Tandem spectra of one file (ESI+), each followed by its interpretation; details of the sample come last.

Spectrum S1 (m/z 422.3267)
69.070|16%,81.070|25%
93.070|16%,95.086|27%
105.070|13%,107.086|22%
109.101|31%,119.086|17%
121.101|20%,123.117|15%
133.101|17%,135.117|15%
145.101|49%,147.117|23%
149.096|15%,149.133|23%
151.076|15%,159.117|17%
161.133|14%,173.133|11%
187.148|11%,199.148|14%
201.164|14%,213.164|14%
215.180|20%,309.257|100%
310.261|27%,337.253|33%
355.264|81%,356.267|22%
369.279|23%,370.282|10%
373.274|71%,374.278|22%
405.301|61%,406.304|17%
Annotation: Likely methyl (3alpha)-3-hydroxy-12-oxocholan-24-oate, COC(=O)CCC(C)C1CCC2C3CCC4CC(O)CCC4(C)C3CC(=O)C12C or a close isomer (C25H40O4, [M+NH4]+). Likely class: Steroids and steroid derivatives. tR 5.2 min.
Ranked candidates for C25H40O4 [M+NH4]+: methyl (3alpha)-3-hydroxy-12-oxocholan-24-oate, COC(=O)CCC(C)C1CCC2C3CCC4CC(O)CCC4(C)C3CC(=O)C12C, p=0.35 | COC1CCC2(C)C(CCC3C2CC(=O)C2(C)C(C(C)CCC(=O)O)CCC32)C1, p=0.09 | COC(=O)CCC(C)C1CCC2C3CCC4CCCCC4(C)C3C(O)C(=O)C12C, p=0.03 | not listed, p=0.53
Peak formulas, by exact mass: m/z 69.070 C5H9+ | m/z 81.070 C6H9+ | m/z 93.070 C7H9+ | m/z 95.086 C7H11+ | m/z 105.070 C8H9+ | m/z 107.086 C8H11+ | m/z 109.101 C8H13+ | m/z 119.086 C9H11+ | m/z 121.101 C9H13+ | m/z 123.117 C9H15+ | m/z 133.101 C10H13+ | m/z 135.117 C10H15+ | m/z 145.101 C11H13+ | m/z 147.117 C11H15+ | m/z 149.096 C10H13O+ | m/z 149.133 C11H17+ | m/z 151.076 C9H11O2+ | m/z 159.117 C12H15+ | m/z 161.133 C12H17+ | m/z 173.133 C13H17+ | m/z 187.148 C14H19+ | m/z 199.148 C15H19+ | m/z 201.164 C15H21+ | m/z 213.164 C16H21+ | m/z 215.180 C16H23+ | m/z 309.257 C23H33+ (loss of C2H11NO4) | m/z 337.253 C24H33O+ (loss of CH11NO3) | m/z 355.264 C24H35O2+ (loss of CH9NO2) | m/z 369.279 C25H37O2+ (loss of 2 H2O + NH3) | m/z 373.274 C24H37O3+ (loss of CH7NO) | m/z 405.301 C25H41O4+ (loss of NH3)

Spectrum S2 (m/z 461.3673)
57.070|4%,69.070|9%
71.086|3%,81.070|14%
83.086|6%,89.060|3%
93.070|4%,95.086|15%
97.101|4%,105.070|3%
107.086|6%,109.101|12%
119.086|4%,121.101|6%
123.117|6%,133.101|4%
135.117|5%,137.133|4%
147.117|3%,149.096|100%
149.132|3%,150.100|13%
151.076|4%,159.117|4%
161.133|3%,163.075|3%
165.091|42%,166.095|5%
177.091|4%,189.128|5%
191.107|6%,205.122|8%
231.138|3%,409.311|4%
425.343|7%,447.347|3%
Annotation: By mass alone: 123.117 C9H15+, 121.101 C9H13+, 109.101 C8H13+, 107.086 C8H11+, 95.086 C7H11+, 83.086 C6H11+, 81.070 C6H9+, 69.070 C5H9+. Formula: undetermined. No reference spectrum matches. tR 5.3 min.

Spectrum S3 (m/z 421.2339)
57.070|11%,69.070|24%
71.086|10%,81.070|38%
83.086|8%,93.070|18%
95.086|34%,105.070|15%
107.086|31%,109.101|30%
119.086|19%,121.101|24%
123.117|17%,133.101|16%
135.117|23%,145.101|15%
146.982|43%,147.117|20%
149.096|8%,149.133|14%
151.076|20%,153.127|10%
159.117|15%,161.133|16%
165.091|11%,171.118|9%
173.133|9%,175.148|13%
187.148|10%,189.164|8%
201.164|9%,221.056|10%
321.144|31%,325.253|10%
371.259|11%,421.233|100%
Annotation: [M+Na]+ of C18H39O7P: Tri(butoxyethyl)phosphate, CCCCOCCOP(=O)(OCCOCCCC)OCCOCCCC. This scan alone may not settle the call. tR 5.3 min.
Ranked candidates for C18H39O7P [M+Na]+: Tri(butoxyethyl)phosphate, CCCCOCCOP(=O)(OCCOCCCC)OCCOCCCC, p=0.91 | not listed, p=0.09
Peak formulas, by exact mass: m/z 57.070 C4H9+ (piece *CCCC) | m/z 69.070 C5H9+ | m/z 71.086 C5H11+ | m/z 81.070 C6H9+ | m/z 83.086 C6H11+ | m/z 93.070 C7H9+ | m/z 95.086 C7H11+ | m/z 105.070 C8H9+ | m/z 107.086 C8H11+ | m/z 109.101 C8H13+ | m/z 119.086 C9H11+ | m/z 121.101 C9H13+ | m/z 123.117 C9H15+ | m/z 133.101 C10H13+ | m/z 135.117 C10H15+ | m/z 145.101 C11H13+ | m/z 146.982 C2H5NaO4P+ | m/z 147.117 C11H15+ | m/z 149.096 C10H13O+ | m/z 149.133 C11H17+ | m/z 151.076 C9H11O2+ | m/z 153.127 C10H17O+ | m/z 159.117 C12H15+ | m/z 161.133 C12H17+ | m/z 165.091 C10H13O2+ | m/z 171.118 C13H15+ | m/z 173.133 C13H17+ | m/z 175.148 C13H19+ | m/z 187.148 C14H19+ | m/z 189.164 C14H21+ | m/z 201.164 C15H21+ | m/z 221.056 C6H15NaO5P+ | m/z 321.144 C12H27NaO6P+ (loss of C6H12O) | m/z 421.233 C18H39NaO7P+ (precursor)

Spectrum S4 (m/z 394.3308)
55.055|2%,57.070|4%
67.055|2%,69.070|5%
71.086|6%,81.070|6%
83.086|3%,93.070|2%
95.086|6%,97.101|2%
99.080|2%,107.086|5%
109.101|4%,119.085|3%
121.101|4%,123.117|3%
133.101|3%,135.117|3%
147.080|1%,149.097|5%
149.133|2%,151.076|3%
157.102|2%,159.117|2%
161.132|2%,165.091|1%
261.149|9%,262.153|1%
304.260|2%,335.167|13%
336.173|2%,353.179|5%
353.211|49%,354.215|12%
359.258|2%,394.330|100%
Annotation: Ion formula probably C22H45NNaO3+. Another ion of the same compound would help confirm this. tR 5.3 min.

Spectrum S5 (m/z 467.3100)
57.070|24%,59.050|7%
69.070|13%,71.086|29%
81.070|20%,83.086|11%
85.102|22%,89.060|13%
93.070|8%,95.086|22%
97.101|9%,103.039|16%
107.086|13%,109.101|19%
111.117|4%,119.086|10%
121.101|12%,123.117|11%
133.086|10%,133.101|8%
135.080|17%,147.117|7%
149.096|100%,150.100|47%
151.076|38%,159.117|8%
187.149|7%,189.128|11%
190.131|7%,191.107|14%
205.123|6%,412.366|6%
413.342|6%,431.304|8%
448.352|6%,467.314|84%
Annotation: By mass alone: 159.117 C12H15+, 147.117 C11H15+, 133.101 C10H13+, 123.117 C9H15+, 121.101 C9H13+, 119.086 C9H11+, 109.101 C8H13+, 107.086 C8H11+, 103.039 C4H7O3+, 97.101 C7H13+, 95.086 C7H11+, 93.070 C7H9+, 89.060 C4H9O2+, 85.102 C6H13+, 83.086 C6H11+, 81.070 C6H9+, 71.086 C5H11+, 69.070 C5H9+, 59.050 C3H7O+, 57.070 C4H9+. Formula candidates: C25H43N2O6+ 0.13. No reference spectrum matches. tR 5.3 min.

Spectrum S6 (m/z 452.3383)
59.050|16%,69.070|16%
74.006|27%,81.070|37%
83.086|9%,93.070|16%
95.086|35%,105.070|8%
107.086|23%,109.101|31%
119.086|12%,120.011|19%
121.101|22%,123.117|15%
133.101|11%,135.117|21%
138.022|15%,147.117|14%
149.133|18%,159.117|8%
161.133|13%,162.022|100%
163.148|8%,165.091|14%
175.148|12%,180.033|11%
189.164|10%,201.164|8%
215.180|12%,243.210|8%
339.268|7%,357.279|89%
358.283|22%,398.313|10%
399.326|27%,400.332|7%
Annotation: C26H46NO5+; most likely C26H42O5 as [M+NH4]+. No structure assigned. Likely class: Steroids and steroid derivatives. tR 5.3 min.
Ranked candidates for C26H42O5 [M+NH4]+: CC(=O)OC1CC2CC(O)CCC2(C)C2CCC3(C)C(C(C)CCC(=O)O)CCC3C12, p=0.14 | CC(=O)OC1CC2C(CCC3CC(O)CCC32C)C2CCC(C(C)CCC(=O)O)C12C, p=0.07 | CC(=O)OC1CCC2(C)C3CCC4(C)C(C(C)CCC(=O)O)CCC4C3CCC2(O)C1, p=0.03 | not listed, p=0.76
Peak formulas, by exact mass: m/z 59.050 C3H7O+ | m/z 69.070 C5H9+ | m/z 81.070 C6H9+ | m/z 83.086 C6H11+ | m/z 93.070 C7H9+ | m/z 95.086 C7H11+ | m/z 105.070 C8H9+ | m/z 107.086 C8H11+ | m/z 109.101 C8H13+ | m/z 119.086 C9H11+ | m/z 121.101 C9H13+ | m/z 123.117 C9H15+ | m/z 133.101 C10H13+ | m/z 135.117 C10H15+ | m/z 147.117 C11H15+ | m/z 149.133 C11H17+ | m/z 159.117 C12H15+ | m/z 161.133 C12H17+ | m/z 163.148 C12H19+ | m/z 165.091 C10H13O2+ | m/z 175.148 C13H19+ | m/z 189.164 C14H21+ | m/z 201.164 C15H21+ | m/z 215.180 C16H23+ | m/z 243.210 C18H27+ | m/z 339.268 C24H35O+ (loss of C2H11NO4) | m/z 357.279 C24H37O2+ (loss of C2H9NO3)

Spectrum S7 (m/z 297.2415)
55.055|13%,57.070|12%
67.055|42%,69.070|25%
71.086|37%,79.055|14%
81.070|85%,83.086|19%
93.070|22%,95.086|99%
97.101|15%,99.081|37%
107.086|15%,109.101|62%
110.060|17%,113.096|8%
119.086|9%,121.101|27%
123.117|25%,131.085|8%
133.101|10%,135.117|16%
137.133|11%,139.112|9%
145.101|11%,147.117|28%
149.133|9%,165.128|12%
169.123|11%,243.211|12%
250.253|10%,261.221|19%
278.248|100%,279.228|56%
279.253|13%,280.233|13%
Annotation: Composition C18H33O3+; not identified further. tR 5.3 min.
Peak formulas, by exact mass: m/z 55.055 C4H7+ | m/z 57.070 C4H9+ | m/z 67.055 C5H7+ | m/z 69.070 C5H9+ | m/z 71.086 C5H11+ | m/z 79.055 C6H7+ | m/z 81.070 C6H9+ | m/z 83.086 C6H11+ | m/z 93.070 C7H9+ | m/z 95.086 C7H11+ | m/z 97.101 C7H13+ | m/z 99.081 C6H11O+ (loss of C12H22O2) | m/z 107.086 C8H11+ (loss of C10H22O3) | m/z 109.101 C8H13+ (loss of C10H20O3) | m/z 113.096 C7H13O+ (loss of C11H20O2) | m/z 119.086 C9H11+ (loss of C9H22O3) | m/z 121.101 C9H13+ (loss of C9H20O3) | m/z 123.117 C9H15+ (loss of C9H18O3) | m/z 131.085 C10H11+ (loss of C8H22O3) | m/z 133.101 C10H13+ (loss of C8H20O3) | m/z 135.117 C10H15+ (loss of C8H18O3) | m/z 137.133 C10H17+ (loss of C8H16O3) | m/z 139.112 C9H15O+ (loss of C9H18O2) | m/z 145.101 C11H13+ (loss of C7H20O3) | m/z 147.117 C11H15+ (loss of C7H18O3) | m/z 149.133 C11H17+ (loss of C7H16O3) | m/z 165.128 C11H17O+ (loss of C7H16O2) | m/z 169.123 C10H17O2+ (loss of C8H16O) | m/z 243.211 C18H27+ (loss of 3 H2O) | m/z 261.221 C18H29O+ (loss of 2 H2O)

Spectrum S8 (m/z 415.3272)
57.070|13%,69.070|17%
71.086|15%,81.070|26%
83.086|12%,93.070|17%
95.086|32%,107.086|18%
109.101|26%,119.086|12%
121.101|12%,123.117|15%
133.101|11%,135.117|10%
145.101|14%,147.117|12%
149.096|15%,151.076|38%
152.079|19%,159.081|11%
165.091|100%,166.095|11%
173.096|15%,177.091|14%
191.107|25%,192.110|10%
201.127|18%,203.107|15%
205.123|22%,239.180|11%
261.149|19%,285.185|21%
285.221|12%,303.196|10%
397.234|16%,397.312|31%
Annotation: By mass alone: 147.117 C11H15+, 145.101 C11H13+, 135.117 C10H15+, 133.101 C10H13+, 123.117 C9H15+, 121.101 C9H13+, 119.086 C9H11+, 109.101 C8H13+, 107.086 C8H11+, 95.086 C7H11+, 93.070 C7H9+, 83.086 C6H11+, 81.070 C6H9+, 71.086 C5H11+, 69.070 C5H9+, 57.070 C4H9+. Formula candidates: C21H43N4O4+ 0.09. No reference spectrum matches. tR 5.3 min.

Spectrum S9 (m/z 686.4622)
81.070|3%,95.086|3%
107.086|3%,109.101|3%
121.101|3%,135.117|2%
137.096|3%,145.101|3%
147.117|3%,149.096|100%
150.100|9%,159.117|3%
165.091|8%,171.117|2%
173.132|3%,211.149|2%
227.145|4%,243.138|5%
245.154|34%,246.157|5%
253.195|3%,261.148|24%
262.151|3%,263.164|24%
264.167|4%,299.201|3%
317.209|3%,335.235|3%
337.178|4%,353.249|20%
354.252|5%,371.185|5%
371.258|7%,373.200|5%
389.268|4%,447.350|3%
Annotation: Ion formula probably C40H64NO8+. This scan alone may not settle the call. tR 5.3 min.
Peak formulas, by exact mass: m/z 149.096 C10H13O+ | m/z 165.091 C10H13O2+ | m/z 243.138 C16H19O2+ | m/z 245.154 C16H21O2+ | m/z 261.148 C16H21O3+ | m/z 263.164 C16H23O3+ | m/z 353.249 C24H33O2+ | m/z 371.185 C22H27O5+ | m/z 371.258 C24H35O3+ | m/z 373.200 C22H29O5+ | m/z 389.268 C24H37O4+

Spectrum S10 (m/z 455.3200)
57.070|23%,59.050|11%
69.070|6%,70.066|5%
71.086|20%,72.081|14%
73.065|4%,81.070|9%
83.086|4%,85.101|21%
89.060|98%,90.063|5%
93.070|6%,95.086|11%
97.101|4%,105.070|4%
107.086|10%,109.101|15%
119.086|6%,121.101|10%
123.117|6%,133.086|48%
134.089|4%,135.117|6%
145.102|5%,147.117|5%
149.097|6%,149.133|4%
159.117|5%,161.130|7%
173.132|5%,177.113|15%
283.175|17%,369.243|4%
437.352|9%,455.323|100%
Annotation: By mass alone: 159.117 C12H15+, 149.097 C10H13O+, 147.117 C11H15+, 145.102 C11H13+, 135.117 C10H15+, 123.117 C9H15+, 121.101 C9H13+, 119.086 C9H11+, 109.101 C8H13+, 107.086 C8H11+, 95.086 C7H11+, 93.070 C7H9+, 89.060 C4H9O2+, 85.101 C6H13+, 81.070 C6H9+, 72.081 C4H10N+, 71.086 C5H11+, 70.066 C4H8N+, 69.070 C5H9+, 59.050 C3H7O+, 57.070 C4H9+. Commonly read as 89.060 (polyethylene glycol unit), though other structures fit. Formula: undetermined. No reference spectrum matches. tR 5.4 min.

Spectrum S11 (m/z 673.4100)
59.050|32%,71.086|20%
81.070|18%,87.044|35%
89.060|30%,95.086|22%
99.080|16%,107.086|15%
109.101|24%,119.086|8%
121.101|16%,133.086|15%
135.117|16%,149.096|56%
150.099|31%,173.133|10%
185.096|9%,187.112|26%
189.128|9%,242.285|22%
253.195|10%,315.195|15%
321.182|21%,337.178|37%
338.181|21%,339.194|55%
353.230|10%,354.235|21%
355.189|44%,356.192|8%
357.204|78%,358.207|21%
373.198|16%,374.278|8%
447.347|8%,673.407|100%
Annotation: Ion formula probably C40H58NaO7+. Another ion of the same compound would help confirm this. tR 5.4 min.
Peak formulas, by exact mass: m/z 59.050 C3H7O+ | m/z 71.086 C5H11+ | m/z 81.070 C6H9+ | m/z 87.044 C4H7O2+ | m/z 95.086 C7H11+ | m/z 99.080 C6H11O+ | m/z 107.086 C8H11+ | m/z 109.101 C8H13+ | m/z 119.086 C9H11+ | m/z 121.101 C9H13+ | m/z 135.117 C10H15+ | m/z 149.096 C10H13O+ | m/z 173.133 C13H17+ | m/z 185.096 C13H13O+ | m/z 187.112 C13H15O+ | m/z 189.128 C13H17O+ | m/z 253.195 C19H25+ | m/z 321.182 C20H26NaO2+ | m/z 337.178 C20H26NaO3+ | m/z 354.235 C27H30+• | m/z 357.204 C20H30NaO4+ | m/z 373.198 C20H30NaO5+ | m/z 673.407 C40H58NaO7+ (precursor)

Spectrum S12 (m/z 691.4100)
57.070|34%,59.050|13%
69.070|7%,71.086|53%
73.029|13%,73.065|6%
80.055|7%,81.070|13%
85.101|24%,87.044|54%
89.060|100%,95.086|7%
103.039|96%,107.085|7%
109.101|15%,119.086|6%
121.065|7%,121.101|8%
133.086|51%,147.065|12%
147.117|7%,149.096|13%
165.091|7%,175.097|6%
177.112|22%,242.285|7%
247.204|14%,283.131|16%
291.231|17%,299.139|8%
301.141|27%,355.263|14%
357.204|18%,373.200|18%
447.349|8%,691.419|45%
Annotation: By mass alone: 147.117 C11H15+, 121.101 C9H13+, 121.065 C8H9O+, 119.086 C9H11+, 109.101 C8H13+, 107.085 C8H11+, 103.039 C4H7O3+, 95.086 C7H11+, 89.060 C4H9O2+, 87.044 C4H7O2+, 85.101 C6H13+, 81.070 C6H9+, 73.065 C4H9O+, 73.029 C3H5O2+, 71.086 C5H11+, 69.070 C5H9+, 59.050 C3H7O+, 57.070 C4H9+. Commonly read as 89.060 (polyethylene glycol unit), though other structures fit. Formula: undetermined. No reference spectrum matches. tR 5.4 min.

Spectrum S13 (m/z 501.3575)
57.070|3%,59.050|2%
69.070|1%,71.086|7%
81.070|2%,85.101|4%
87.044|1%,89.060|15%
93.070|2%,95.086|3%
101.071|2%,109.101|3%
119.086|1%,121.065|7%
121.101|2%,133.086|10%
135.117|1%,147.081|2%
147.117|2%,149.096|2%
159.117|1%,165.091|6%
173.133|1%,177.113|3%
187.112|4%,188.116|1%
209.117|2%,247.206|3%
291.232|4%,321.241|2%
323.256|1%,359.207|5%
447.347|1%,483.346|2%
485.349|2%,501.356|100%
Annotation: Ion formula probably C29H50NaO5+. This scan alone may not settle the call. tR 5.4 min.
Peak formulas, by exact mass: m/z 57.070 C4H9+ | m/z 59.050 C3H7O+ | m/z 69.070 C5H9+ | m/z 71.086 C5H11+ | m/z 81.070 C6H9+ | m/z 85.101 C6H13+ | m/z 87.044 C4H7O2+ | m/z 93.070 C7H9+ | m/z 95.086 C7H11+ | m/z 109.101 C8H13+ | m/z 119.086 C9H11+ | m/z 121.065 C8H9O+ | m/z 121.101 C9H13+ | m/z 135.117 C10H15+ | m/z 147.081 C10H11O+ | m/z 147.117 C11H15+ | m/z 149.096 C10H13O+ | m/z 159.117 C12H15+ | m/z 165.091 C10H13O2+ | m/z 173.133 C13H17+ | m/z 187.112 C13H15O+ | m/z 209.117 C12H17O3+ | m/z 247.206 C17H27O+ | m/z 291.232 C19H31O2+ | m/z 321.241 C18H34NaO3+ (loss of C11H16O2) | m/z 323.256 C18H36NaO3+ (loss of C11H14O2) | m/z 483.346 C29H48NaO4+ (loss of H2O) | m/z 501.356 C29H50NaO5+ (precursor)

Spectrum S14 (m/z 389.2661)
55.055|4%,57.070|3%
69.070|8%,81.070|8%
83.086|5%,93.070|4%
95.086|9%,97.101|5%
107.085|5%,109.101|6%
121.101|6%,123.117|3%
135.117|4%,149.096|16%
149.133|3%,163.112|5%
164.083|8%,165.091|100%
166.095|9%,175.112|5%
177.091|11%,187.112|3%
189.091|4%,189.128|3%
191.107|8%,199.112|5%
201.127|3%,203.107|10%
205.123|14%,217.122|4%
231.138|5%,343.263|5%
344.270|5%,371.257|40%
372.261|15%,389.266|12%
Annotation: C24H37O4+; most likely C24H36O4 as [M+H]+. No structure assigned. Likely class: Prenol lipids. tR 5.4 min.
Ranked candidates for C24H36O4 [M+H]+: CC(=CCCC(C)CCCC1(C)CCc2c(C)c(O)c(C)c(C)c2O1)C(=O)O (in silico), p=0.15 | not listed, p=0.85
Peak formulas, by exact mass: m/z 69.070 C5H9+ | m/z 81.070 C6H9+ | m/z 83.086 C6H11+ | m/z 93.070 C7H9+ | m/z 95.086 C7H11+ | m/z 97.101 C7H13+ | m/z 107.085 C8H11+ | m/z 109.101 C8H13+ | m/z 121.101 C9H13+ | m/z 135.117 C10H15+ | m/z 149.096 C10H13O+ | m/z 163.112 C11H15O+ | m/z 165.091 C10H13O2+ | m/z 175.112 C12H15O+ | m/z 177.091 C11H13O2+ | m/z 191.107 C12H15O2+ (loss of C12H22O2) | m/z 199.112 C14H15O+ (loss of C10H22O3) | m/z 203.107 C13H15O2+ (loss of C11H22O2) | m/z 205.123 C13H17O2+ (loss of C11H20O2) | m/z 217.122 C14H17O2+ (loss of C10H20O2) | m/z 231.138 C15H19O2+ (loss of C9H18O2) | m/z 343.263 C23H35O2+ (loss of CH2O2) | m/z 371.257 C24H35O3+ (loss of H2O) | m/z 389.266 C24H37O4+ (precursor)

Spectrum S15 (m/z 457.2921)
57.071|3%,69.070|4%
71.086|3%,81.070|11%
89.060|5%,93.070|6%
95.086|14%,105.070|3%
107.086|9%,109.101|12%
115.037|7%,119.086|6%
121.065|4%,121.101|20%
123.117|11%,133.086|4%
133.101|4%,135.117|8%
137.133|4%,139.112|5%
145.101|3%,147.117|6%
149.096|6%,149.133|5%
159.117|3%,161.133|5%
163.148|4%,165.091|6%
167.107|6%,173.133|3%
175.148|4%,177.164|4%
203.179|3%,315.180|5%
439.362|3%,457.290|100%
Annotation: By mass alone: 173.133 C13H17+, 163.148 C12H19+, 161.133 C12H17+, 159.117 C12H15+, 149.133 C11H17+, 147.117 C11H15+, 145.101 C11H13+, 137.133 C10H17+, 135.117 C10H15+, 133.101 C10H13+, 133.086 C6H13O3+, 123.117 C9H15+, 121.101 C9H13+, 119.086 C9H11+, 109.101 C8H13+, 107.086 C8H11+, 105.070 C8H9+, 95.086 C7H11+, 93.070 C7H9+, 89.060 C4H9O2+, 81.070 C6H9+, 71.086 C5H11+, 69.070 C5H9+, 57.071 C4H9+. Commonly read as 133.086 (polyethylene glycol unit), 89.060 (polyethylene glycol unit), though other structures fit. Formula candidates: C23H41N2O7+ 0.10. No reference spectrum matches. tR 5.4 min.

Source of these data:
Organism or sample type: Rattus norvegicus
MS platform: Q Exactive
Preparation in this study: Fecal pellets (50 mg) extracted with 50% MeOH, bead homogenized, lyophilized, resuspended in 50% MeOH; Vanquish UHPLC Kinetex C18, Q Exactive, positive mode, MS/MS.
Study design: Fecal metabolomics of male Sprague Dawley rats fed a control diet or a prebiotic diet (galactooligosaccharides and polydextrose) over several weeks. Samples were collected at two research sites, alongside environmental and blank controls.
Sample metadata: material: feces
Dataset: ONR RatStudy
Accession: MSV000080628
